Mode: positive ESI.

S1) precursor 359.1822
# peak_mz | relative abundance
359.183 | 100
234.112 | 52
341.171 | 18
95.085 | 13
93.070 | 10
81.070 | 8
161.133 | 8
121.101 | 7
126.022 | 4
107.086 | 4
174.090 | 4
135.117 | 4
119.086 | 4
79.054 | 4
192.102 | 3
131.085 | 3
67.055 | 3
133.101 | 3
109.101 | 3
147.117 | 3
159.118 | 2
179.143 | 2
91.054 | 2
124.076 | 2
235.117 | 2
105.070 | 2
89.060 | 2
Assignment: Composition C19H28NaO5+; not identified further. This ion alone may not settle the call. RT = 297 s

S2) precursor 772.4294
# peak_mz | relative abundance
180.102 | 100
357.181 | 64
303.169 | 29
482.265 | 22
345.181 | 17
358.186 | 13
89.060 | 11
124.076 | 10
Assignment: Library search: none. Formula: undetermined. By mass alone: 124.076 C7H10NO+, 89.060 C4H9O2+. RT = 298 s

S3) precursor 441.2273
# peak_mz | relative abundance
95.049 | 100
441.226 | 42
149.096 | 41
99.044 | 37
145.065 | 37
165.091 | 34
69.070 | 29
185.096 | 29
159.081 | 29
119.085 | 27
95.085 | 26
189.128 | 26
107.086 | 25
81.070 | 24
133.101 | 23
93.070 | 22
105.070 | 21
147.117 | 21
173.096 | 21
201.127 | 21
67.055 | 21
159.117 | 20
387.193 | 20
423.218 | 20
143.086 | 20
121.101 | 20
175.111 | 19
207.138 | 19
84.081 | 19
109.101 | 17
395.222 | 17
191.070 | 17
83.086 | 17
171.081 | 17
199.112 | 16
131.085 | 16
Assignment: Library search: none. Formula: undetermined. Losses from the precursor: H2O to 423.218, CH2O2 to 395.222. By mass alone: 149.096 C10H13O+, 99.044 C5H7O2+, 95.049 C6H7O+. RT = 296 s

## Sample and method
Organism: Homo sapiens
MS platform: Q Exactive
Study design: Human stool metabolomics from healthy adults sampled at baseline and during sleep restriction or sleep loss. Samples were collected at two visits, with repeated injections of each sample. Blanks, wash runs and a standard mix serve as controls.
Material: stool
Time: visit 1
Method: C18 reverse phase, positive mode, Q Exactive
Treatment: baseline (normal sleep)
Extract: ethanol-water (9:1)
Dataset: ONR Primary - Stool
